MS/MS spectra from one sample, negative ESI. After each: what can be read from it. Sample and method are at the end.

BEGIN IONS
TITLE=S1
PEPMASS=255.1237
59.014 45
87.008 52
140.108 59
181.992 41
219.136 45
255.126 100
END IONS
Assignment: Ion formula C13H19O5-; adduct and structure open. A better scan would help confirm this. The spectrum may be mixed. Eluted at 51 s. Energy setting: 30.

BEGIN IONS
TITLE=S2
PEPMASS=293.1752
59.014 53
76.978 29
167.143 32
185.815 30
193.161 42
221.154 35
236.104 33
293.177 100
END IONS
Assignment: Ion formula probably C17H25O4-. The spectrum may be mixed. Eluted at 51 s. Energy setting: 30.

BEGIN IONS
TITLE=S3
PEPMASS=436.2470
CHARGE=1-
61.988 22
63.031 10
152.996 14 C3H6O5P-
436.247 100 C20H39NO7P- (precursor)
END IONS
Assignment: Ion formula probably C20H39NO7P-. A better scan would help confirm this. Eluted at 51 s. Energy setting: 30.

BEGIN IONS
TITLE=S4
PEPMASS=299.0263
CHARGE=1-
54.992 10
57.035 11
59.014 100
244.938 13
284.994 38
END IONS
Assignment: Unassigned. Eluted at 51 s. Energy setting: 30.

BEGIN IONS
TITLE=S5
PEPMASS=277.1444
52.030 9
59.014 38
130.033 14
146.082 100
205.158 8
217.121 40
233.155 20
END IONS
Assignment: Ion formula probably C16H21O4-. A better scan would help confirm this. Much of the strong signal is not assigned to this ion. The spectrum may be mixed. Eluted at 51 s. Energy setting: 30.

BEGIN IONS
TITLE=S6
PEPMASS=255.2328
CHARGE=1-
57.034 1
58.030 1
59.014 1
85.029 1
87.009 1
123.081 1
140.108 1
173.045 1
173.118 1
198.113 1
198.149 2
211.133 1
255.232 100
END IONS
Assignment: Ion formula C16H31O2-; adduct and structure open. A better scan would help confirm this. Eluted at 52 s. Energy setting: 30.

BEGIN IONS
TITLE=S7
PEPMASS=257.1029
59.014 100 C2H3O2- (loss of C10H14O4)
153.092 46 C9H13O2- (loss of C3H4O4)
257.105 84 C12H17O6- (precursor)
END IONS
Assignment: Ion formula C12H17O6-; adduct and structure open. A better scan would help confirm this. The spectrum may be mixed. Eluted at 52 s. Energy setting: 30.

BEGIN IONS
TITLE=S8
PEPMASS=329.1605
59.014 100 C2H3O2-
87.009 15 C3H3O3-
97.066 10 C6H9O-
143.071 17 C7H11O3- (loss of C9H14O4)
329.162 16 C16H25O7- (precursor)
END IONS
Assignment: Ion formula probably C16H25O7-. A better scan would help confirm this. The spectrum may be mixed. Eluted at 52 s. Energy setting: 30.

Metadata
Sample origin: Caenorhabditis elegans
Mass spectrometer: Thermo Orbitrap ID-X Tribrid
Medium: NGM plates with OP50, 51 mM NaCl
Time: day 1 adult
Genotype: wild type
Method: negative mode lipidomics, C18
Material: whole worms (day 1 adults)
Sample: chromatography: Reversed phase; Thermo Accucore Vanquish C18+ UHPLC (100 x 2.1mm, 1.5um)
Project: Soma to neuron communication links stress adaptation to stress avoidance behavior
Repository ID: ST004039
